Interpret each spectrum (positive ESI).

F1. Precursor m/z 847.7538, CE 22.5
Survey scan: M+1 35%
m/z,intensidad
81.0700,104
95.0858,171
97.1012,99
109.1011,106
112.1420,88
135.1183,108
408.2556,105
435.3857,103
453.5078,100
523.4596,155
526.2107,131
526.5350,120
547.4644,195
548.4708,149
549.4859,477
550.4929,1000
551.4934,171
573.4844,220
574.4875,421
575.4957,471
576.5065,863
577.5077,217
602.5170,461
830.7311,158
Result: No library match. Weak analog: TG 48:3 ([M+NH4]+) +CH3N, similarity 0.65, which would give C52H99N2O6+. No confident formula. By mass alone: 109.1011 C8H13+, 97.1012 C7H13+, 95.0858 C7H11+, 81.0700 C6H9+. RT 819 s.

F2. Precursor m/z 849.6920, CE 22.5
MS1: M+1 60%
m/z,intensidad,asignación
60.0811,75,
547.4675,18,C33H64NaO4+
595.4713,66,
849.6923,1000,C53H94NaO6+ precursor
Result: Tentative composition C53H94NaO6+. A better scan would help confirm this. (p = 0.77). RT 814 s.

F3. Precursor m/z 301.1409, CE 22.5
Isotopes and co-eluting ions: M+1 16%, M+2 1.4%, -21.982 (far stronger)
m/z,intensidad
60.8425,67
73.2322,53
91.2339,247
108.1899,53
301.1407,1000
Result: The ion is C16H22NaO4+. Another ion of the same compound would help confirm this. RT 817 s.

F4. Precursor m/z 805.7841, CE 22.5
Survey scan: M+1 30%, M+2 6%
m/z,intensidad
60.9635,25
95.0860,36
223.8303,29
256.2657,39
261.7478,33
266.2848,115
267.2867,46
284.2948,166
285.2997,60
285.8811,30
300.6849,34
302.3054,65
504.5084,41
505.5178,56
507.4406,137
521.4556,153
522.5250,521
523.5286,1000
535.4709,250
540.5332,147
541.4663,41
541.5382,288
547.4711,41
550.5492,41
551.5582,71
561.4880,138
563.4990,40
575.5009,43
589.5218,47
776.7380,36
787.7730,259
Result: Tentative composition C52H102NO4+. What was isolated is the M+1 isotope of that ion. (p = 0.90). RT 814 s.

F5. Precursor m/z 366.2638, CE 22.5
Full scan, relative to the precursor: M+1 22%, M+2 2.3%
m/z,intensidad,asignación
88.1121,1000,C5H14N+
Result: Tentative composition C21H36NO4+. A better scan would help confirm this. (p = 0.77). RT 818 s.
Structure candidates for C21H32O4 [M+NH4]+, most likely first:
  CC(=O)C1(O)CCC2C3CCC4CC(O)CCC4(C)C3C(=O)CC21C 0.14
  none of these 0.86

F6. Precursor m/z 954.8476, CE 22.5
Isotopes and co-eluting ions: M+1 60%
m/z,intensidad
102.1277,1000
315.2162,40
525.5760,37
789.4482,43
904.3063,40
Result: Tentative composition C61H112NO6+. Class: Glycerolipids. (p = 0.78). RT 821 s.

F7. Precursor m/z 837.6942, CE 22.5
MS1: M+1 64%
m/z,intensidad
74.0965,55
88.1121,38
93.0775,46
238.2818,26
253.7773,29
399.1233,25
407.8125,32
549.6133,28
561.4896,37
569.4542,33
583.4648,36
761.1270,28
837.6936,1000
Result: The ion is C52H94NaO6+. Another ion of the same compound would help confirm this. RT 815 s.

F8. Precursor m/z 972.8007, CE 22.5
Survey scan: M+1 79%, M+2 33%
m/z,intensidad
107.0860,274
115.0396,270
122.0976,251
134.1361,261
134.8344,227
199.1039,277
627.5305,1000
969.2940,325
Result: Tentative composition C63H106NO6+. RT 821 s.

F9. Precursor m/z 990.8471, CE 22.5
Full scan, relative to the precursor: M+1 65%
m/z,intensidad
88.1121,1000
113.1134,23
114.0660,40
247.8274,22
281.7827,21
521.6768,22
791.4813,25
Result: Tentative composition C64H112NO6+. (p = 0.59). RT 813 s.

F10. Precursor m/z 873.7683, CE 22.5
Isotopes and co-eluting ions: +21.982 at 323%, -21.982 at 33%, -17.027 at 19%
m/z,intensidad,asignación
164.1127,200,
239.9995,171,
321.7830,155,
400.3021,178,C29H38N+
548.4793,199,C35H64O4+•
573.4814,301,C32H65N2O6+
574.4888,574,
575.4981,367,C32H67N2O6+
576.5050,1000,
601.5236,239,
602.5192,596,
Result: Tentative composition C54H101N2O6+. Another ion of the same compound would help confirm this. (p = 0.78). RT 818 s.

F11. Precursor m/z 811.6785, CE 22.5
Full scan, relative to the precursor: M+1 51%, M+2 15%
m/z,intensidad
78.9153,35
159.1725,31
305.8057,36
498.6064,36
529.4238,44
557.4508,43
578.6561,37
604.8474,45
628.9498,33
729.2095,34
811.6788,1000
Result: The ion is C50H92NaO6+. Another ion of the same compound would help confirm this. RT 813 s.

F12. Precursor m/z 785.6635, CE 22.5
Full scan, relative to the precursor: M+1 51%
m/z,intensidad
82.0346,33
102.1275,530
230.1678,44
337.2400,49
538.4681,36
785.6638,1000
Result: The ion is C48H90NaO6+. Another ion of the same compound would help confirm this. RT 814 s.

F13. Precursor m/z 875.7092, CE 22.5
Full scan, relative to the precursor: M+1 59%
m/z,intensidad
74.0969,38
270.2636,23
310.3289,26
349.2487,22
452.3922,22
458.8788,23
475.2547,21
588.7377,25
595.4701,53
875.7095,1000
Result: Tentative composition C55H96NaO6+. A better scan would help confirm this. RT 816 s.

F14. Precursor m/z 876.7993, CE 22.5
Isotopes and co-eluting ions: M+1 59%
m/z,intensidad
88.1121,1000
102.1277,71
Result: Tentative composition C55H106NO6+. (p = 0.84). RT 814 s.

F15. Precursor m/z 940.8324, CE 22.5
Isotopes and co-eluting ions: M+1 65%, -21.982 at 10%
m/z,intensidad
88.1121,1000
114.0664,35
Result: Tentative composition C60H110NO6+. (p = 0.72). RT 820 s.

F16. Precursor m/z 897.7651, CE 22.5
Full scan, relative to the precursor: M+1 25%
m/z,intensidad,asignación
67.0543,93,C5H7+
69.9605,74,
71.0858,109,C5H11+
81.0700,165,C6H9+
88.0420,75,
90.0202,74,
93.0697,99,C7H9+
95.0856,378,C7H11+
107.0863,79,C8H11+
159.9074,94,
171.8319,95,
263.2361,134,C18H31O+
549.4858,122,
550.4874,644,C37H62N2O+•
551.4929,1000,C37H63N2O+
552.4940,531,
597.4770,125,C38H63NO4+•
599.4993,135,C34H67N2O6+
600.5043,579,
626.5195,200,
730.8775,100,
741.9045,94,
804.2210,94,
Result: Tentative composition C56H101N2O6+. Another ion of the same compound would help confirm this. (p = 0.78). RT 814 s.

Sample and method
Species: Homo sapiens
Acquired on: Thermo Q Exactive Orbitrap
Study design: Monophasic lipid extraction was characterised in HepG2 cancer cells. Cells were treated with a desaturase inhibitor for 24 h and compared with untreated controls to see changes in lipid families.
Run details: material: HepG2 cells; strain: HepG2; treatment: untreated control; time: 24 h; method: Reversed phase; Acquity CSH C18 (100 x 2.1mm, 1.7um)
Study: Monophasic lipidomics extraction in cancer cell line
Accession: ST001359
